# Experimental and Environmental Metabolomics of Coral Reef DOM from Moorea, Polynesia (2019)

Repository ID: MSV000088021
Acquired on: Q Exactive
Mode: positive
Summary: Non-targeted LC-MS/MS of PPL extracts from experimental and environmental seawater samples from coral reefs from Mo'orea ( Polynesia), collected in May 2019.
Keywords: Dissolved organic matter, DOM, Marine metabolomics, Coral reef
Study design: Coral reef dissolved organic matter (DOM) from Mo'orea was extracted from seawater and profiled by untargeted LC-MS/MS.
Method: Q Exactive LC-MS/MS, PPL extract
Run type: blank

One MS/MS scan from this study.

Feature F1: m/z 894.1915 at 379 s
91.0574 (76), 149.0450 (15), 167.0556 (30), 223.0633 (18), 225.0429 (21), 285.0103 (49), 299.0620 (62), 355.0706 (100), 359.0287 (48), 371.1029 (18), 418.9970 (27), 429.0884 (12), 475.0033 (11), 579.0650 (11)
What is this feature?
Reads as siloxane background ion. (p = 0.95)
